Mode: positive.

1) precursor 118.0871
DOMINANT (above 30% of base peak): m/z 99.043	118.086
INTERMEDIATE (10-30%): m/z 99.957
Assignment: Ion formula probably C5H12NO2+. A better scan would help confirm this. RT 2.2 min.

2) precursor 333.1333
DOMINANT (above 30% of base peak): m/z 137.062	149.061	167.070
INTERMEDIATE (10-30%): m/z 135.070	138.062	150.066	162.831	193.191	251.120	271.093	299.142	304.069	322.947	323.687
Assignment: Ion formula probably C18H21O6+. Some main peaks are unassigned, so the spectrum may be mixed. RT 2.2 min.

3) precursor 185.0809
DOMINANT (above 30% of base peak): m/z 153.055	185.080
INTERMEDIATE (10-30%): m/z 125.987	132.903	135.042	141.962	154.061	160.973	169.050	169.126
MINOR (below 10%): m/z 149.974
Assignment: Ion formula probably C9H13O4+. RT 2.3 min.

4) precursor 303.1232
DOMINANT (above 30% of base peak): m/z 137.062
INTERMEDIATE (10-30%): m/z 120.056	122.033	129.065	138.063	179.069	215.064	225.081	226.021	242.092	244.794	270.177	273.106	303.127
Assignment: Ion formula probably C17H19O5+. A better scan would help confirm this. Some main peaks are unassigned, so the spectrum may be mixed. RT 2.3 min.

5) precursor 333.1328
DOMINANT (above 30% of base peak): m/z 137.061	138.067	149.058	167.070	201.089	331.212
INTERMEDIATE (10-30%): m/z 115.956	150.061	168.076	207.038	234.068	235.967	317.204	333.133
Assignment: Ion formula probably C18H21O6+. Estimated probability 0.65. RT 2.3 min.
Assigned peaks: m/z 137.061 C8H9O2+ | m/z 149.058 C9H9O2+ | m/z 167.070 C9H11O3+ | m/z 201.089 C13H13O2+ | m/z 333.133 C18H21O6+ precursor

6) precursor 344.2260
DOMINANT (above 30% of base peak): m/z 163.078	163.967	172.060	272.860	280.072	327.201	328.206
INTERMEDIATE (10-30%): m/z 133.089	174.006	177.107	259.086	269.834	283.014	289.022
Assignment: Ion formula C14H34NO8+; adduct and structure open. A better scan would help confirm this. Some main peaks are unassigned, so the spectrum may be mixed. RT 2.4 min.

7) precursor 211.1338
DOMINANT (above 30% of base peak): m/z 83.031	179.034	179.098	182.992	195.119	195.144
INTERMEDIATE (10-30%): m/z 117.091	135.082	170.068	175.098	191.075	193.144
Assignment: Ion formula C12H19O3+; adduct and structure open. A better scan would help confirm this. Some main peaks are unassigned, so the spectrum may be mixed. RT 2.4 min.

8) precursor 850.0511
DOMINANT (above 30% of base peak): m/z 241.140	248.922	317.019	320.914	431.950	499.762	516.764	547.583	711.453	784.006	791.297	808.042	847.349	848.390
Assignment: Precursor loses C2H2O to 808.042. No confident formula. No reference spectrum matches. RT 2.5 min.

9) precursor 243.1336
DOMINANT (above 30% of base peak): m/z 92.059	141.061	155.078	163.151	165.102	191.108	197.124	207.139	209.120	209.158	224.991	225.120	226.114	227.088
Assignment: Ion formula probably C11H19N2O4+. A better scan would help confirm this. Some main peaks are unassigned, so the spectrum may be mixed. RT 2.5 min.

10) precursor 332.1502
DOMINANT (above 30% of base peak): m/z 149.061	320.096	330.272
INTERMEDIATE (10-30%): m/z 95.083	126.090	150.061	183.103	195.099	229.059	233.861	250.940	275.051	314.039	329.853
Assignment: Ion formula probably C18H22NO5+. A better scan would help confirm this. Some main peaks are unassigned, so the spectrum may be mixed. RT 2.5 min.

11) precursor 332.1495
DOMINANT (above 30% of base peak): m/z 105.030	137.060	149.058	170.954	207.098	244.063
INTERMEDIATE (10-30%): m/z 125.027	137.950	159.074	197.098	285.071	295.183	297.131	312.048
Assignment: Ion formula probably C18H22NO5+. A better scan would help confirm this. Some main peaks are unassigned, so the spectrum may be mixed. RT 2.6 min.

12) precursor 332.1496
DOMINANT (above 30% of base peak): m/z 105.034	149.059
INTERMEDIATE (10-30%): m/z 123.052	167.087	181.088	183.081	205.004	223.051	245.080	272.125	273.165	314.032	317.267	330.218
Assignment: Ion formula probably C18H22NO5+. Estimated probability 0.68. RT 2.6 min.
Assigned peaks: m/z 105.034 C7H5O+ | m/z 149.059 C9H9O2+ | m/z 183.081 C13H11O+ | m/z 245.080 C14H13O4+ loss of C4H9NO
Ranked candidates for C18H18O5 [M+NH4]+: Diethylene glycol dibenzoate, O=C(OCCOCCOC(=O)c1ccccc1)c1ccccc1: 30% | something else: 70%

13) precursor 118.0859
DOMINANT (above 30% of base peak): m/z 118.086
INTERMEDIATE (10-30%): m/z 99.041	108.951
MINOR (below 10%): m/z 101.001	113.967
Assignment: Ion formula probably C5H12NO2+. A better scan would help confirm this. RT 2.6 min.

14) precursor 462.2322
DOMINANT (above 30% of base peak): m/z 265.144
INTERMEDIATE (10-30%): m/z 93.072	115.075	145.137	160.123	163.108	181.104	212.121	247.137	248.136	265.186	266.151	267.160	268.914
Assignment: Ion formula probably C21H36NO10+. A better scan would help confirm this. Estimated probability 0.87. RT 2.6 min.
Assigned peaks: m/z 115.075 C6H11O2+ | m/z 265.144 C15H21O4+ | m/z 267.160 C15H23O4+

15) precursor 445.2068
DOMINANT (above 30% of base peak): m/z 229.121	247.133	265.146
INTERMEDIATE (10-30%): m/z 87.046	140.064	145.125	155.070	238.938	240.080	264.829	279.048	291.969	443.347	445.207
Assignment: Ion formula probably C21H33O10+. A better scan would help confirm this. Some main peaks are unassigned, so the spectrum may be mixed. RT 2.6 min.

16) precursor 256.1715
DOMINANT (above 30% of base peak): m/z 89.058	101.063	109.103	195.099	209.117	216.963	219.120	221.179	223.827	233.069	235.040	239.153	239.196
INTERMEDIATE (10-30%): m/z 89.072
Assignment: No confident formula. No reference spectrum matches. RT 2.7 min.

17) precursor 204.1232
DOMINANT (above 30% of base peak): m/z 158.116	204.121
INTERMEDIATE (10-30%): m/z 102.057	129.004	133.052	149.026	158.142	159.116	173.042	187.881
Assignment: Ion formula probably C9H18NO4+. RT 2.7 min.

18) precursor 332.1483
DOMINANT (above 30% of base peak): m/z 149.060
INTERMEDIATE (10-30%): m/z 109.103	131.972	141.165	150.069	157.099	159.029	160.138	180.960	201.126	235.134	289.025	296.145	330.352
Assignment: Ion formula probably C18H22NO5+. A better scan would help confirm this. Some main peaks are unassigned, so the spectrum may be mixed. RT 2.7 min.

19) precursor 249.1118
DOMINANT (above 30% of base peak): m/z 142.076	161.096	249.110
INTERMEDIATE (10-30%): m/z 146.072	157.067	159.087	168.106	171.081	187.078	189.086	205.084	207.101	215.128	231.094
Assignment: Ion formula probably C14H17O4+. RT 2.8 min.

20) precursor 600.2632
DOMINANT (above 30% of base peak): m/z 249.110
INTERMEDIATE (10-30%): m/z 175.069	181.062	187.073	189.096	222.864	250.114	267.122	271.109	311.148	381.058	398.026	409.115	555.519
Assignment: Likely Lyoniresinol 9'-glucoside, COc1cc(C2c3c(cc(OC)c(O)c3OC)CC(CO)C2COC2OC(CO)C(O)C(O)C2O)cc(OC)c1O or a close isomer (C28H38O13, [M+NH4]+). Estimated probability 0.77. RT 2.8 min.
Assigned peaks: m/z 249.110 C14H17O4+ | m/z 267.122 C14H19O5+ | m/z 271.109 C20H15O+ | m/z 311.148 C16H23O6+ | m/z 409.115 C19H21O10+
Ranked candidates for C28H38O13 [M+NH4]+: Lyoniresinol 9'-glucoside, COc1cc(C2c3c(cc(OC)c(O)c3OC)CC(CO)C2COC2OC(CO)C(O)C(O)C2O)cc(OC)c1O: 32% | 5,5'-Dimethoxylariciresinol 4-O-glucoside, COc1cc(CC2COC(c3cc(OC)c(OC4OC(CO)C(O)C(O)C4O)c(OC)c3)C2CO)cc(OC)c1O: 8% | COc1cc(C2c3c(cc(OC)c(OC)c3O)CC(CO)C2COC2OC(CO)C(O)C(O)C2O)cc(OC)c1O: 5% | Lyoniresinol 9-glucoside, COc1cc(C2c3c(cc(OC)c(O)c3OC)CC(COC3OC(CO)C(O)C(O)C3O)C2CO)cc(OC)c1O: 5% | COc1cc(C2c3cc(OC)c(O)c(OC)c3CC(CO)C2COC2OC(CO)C(O)C(O)C2O)cc(OC)c1O: 4% | something else: 46%

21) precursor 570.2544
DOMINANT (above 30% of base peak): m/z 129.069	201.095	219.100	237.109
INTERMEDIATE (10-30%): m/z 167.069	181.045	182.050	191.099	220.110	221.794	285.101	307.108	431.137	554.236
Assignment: Ion formula C27H40NO12+; adduct and structure open. A better scan would help confirm this. RT 2.8 min.

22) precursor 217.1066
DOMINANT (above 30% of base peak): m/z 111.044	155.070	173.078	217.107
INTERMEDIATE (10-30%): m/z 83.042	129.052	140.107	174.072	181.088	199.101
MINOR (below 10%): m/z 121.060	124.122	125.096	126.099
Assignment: Ion formula C10H17O5+; adduct and structure open. A better scan would help confirm this. RT 2.9 min.

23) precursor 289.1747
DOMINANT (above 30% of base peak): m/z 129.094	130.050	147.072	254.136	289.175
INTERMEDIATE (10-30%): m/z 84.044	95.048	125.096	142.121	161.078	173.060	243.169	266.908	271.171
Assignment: C13H25N2O5+; most likely C13H24N2O5 as [M+H]+. No structure assigned. RT 2.9 min.

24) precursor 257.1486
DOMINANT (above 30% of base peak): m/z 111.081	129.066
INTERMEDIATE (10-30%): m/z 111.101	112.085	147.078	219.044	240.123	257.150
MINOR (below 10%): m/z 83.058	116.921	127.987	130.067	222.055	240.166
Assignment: C12H21N2O4+; most likely C12H20N2O4 as [M+H]+. No structure assigned. Likely class: Carboxylic acids and derivatives. A better scan would help confirm this. Estimated probability 0.85. RT 2.9 min.
Assigned peaks: m/z 111.081 C7H11O+ | m/z 129.066 C5H9N2O2+ | m/z 240.123 C12H18NO4+ loss of NH3 | m/z 257.150 C12H21N2O4+ precursor
Ranked candidates for C12H20N2O4 [M+H]+: N(2)-[(2E)-3-methylhex-2-enoyl]-glutamine, CCCC(C)=CC(=O)NC(CCC(N)=O)C(=O)O: 12% | 5-amino-2-(hept-2-enoylamino)-5-oxopentanoic acid, CCCCC=CC(=O)NC(CCC(N)=O)C(=O)O (in silico): 9% | something else: 79%

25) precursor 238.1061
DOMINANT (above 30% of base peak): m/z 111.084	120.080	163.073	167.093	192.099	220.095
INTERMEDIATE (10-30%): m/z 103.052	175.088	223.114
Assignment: C12H16NO4+; most likely C12H15NO4 as [M+H]+. No structure assigned. RT 2.9 min.

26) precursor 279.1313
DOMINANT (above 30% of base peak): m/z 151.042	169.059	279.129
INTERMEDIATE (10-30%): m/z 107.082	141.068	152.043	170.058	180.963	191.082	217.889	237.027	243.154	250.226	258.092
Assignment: Ion formula C12H20N2NaO4+; adduct and structure open. A better scan would help confirm this. RT 2.9 min.

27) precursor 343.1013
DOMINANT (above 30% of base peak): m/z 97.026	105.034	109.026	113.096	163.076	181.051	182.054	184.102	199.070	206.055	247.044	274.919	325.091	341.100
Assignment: Precursor loses H2O to 325.091. Ranked ion formulas (unconfirmed): C14H14F3N4O3+ (score 0.21, explains 73%). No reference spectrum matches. RT 3.0 min.

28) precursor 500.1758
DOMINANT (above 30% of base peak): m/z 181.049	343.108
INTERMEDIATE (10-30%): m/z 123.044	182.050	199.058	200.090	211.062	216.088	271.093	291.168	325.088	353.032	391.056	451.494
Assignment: Ion formula probably C22H30NO12+. Estimated probability 0.81. RT 3.0 min.
Assigned peaks: m/z 123.044 C7H7O2+ | m/z 181.049 C9H9O4+ | m/z 199.058 C9H11O5+ | m/z 200.090 C9H14NO4+ | m/z 216.088 C9H14NO5+

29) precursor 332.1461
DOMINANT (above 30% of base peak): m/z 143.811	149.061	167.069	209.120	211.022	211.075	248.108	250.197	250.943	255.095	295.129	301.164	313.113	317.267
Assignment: Ion formula probably C18H22NO5+. A better scan would help confirm this. Some main peaks are unassigned, so the spectrum may be mixed. RT 3.0 min.

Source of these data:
Sample origin: Homo sapiens
Acquired on: maXis
Study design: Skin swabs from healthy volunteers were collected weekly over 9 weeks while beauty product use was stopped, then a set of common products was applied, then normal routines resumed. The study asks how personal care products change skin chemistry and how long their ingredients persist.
This injection: clinical group: healthy; time: week 9; treatment: personal products resumed; material: skin swab, Armpit; method: C18 positive ESI, maXis Q-TOF
Data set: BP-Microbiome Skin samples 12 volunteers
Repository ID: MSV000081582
